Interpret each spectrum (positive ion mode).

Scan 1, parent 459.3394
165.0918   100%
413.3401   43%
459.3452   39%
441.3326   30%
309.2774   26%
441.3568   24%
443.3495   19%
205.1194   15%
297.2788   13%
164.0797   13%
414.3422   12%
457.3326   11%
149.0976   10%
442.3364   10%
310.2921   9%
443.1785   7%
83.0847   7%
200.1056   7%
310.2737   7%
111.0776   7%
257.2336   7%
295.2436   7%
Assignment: By mass alone: 83.0847 C6H11+. Formula: undetermined. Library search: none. Retention time: 464 s.

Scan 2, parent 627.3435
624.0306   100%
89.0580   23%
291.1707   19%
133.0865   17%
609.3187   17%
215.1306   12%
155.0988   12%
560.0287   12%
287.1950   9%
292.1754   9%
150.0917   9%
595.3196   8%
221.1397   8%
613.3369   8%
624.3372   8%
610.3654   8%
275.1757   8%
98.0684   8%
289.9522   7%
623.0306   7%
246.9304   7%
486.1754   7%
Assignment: By mass alone: 150.0917 C9H12NO+, 133.0865 C6H13O3+. Commonly read as 133.0865 (polyethylene glycol unit), though other structures fit. Formula: undetermined. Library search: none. Retention time: 236 s.

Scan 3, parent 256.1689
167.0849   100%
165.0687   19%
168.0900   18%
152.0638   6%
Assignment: Tentative formulas, best first: C17H22NO+ (score 0.10, explains 26%). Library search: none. Retention time: 229 s.

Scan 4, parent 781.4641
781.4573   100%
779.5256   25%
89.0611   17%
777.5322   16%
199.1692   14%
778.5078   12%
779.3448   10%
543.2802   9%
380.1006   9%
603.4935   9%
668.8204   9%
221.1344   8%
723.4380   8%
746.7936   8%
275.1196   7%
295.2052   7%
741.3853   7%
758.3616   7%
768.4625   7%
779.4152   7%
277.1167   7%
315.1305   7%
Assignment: Formula: undetermined. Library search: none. Retention time: 339 s.

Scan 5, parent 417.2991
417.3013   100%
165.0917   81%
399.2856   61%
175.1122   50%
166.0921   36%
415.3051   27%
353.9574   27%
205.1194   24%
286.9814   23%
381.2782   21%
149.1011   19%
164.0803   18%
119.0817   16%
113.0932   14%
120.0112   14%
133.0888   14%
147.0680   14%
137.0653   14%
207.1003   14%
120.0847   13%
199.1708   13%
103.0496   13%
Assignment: Tentative composition C26H41O4+. Some main peaks are unassigned, so the spectrum may be mixed. Retention time: 388 s.

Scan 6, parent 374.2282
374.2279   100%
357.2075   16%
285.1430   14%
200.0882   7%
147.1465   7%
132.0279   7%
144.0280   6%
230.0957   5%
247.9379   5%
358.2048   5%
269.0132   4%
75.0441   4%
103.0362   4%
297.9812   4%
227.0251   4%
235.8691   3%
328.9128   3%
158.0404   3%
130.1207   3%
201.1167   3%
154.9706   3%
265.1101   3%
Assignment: By mass alone: 75.0441 C3H7O2+. Formula: undetermined. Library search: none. Retention time: 136 s.

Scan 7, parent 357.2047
339.1957   100% <C22H27O3+ (loss of H2O)>
121.0651   22% <C8H9O+>
311.1988   22% <C21H27O2+ (loss of CH2O2)>
135.0787   20%
147.0794   15% <C10H11O+>
265.1574   14% <C19H21O+ (loss of C3H8O3)>
177.1258   12%
171.0820   12%
293.1895   11% <C21H25O+ (loss of CH2O2 + H2O)>
340.1955   10%
266.1583   8%
133.1059   7%
161.0939   6%
131.0893   6%
159.0782   6%
239.1369   6%
355.1729   6%
211.1082   5%
217.1203   5%
203.1488   5%
312.2062   5%
185.0943   5%
Assignment: [M+H]+ of C22H28O4; best candidate, uncertain: vamorolone, CC1CC2C3CCC4=CC(=O)C=CC4(C)C3=CCC2(C)C1(O)C(=O)CO. A better scan would help confirm this. Retention time: 246 s.
Structure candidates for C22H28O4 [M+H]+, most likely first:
- vamorolone, CC1CC2C3CCC4=CC(=O)C=CC4(C)C3=CCC2(C)C1(O)C(=O)CO (0.57)
- CC1CC2C3CCC4=CC(=O)C=CC4(C)C34OC4CC2(C)C1C(=O)CO (0.08)
- none of these (0.35)

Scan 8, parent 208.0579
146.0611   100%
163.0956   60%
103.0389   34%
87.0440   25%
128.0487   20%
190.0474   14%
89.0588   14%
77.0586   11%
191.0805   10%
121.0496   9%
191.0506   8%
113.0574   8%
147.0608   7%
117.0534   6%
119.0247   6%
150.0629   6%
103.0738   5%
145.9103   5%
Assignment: Precursor loses H2O to 190.0474. By mass alone: 128.0487 C9H6N+, 117.0534 C5H9O3+, 103.0389 C4H7O3+, 89.0588 C4H9O2+, 87.0440 C4H7O2+, 77.0586 C3H9O2+. Formula: undetermined. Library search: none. Retention time: 57 s.

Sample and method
Source: Homo sapiens
Instrument: maXis
Study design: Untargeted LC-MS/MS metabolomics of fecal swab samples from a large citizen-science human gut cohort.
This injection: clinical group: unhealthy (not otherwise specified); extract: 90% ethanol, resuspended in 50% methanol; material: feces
Project: AmericanGut3K dataset
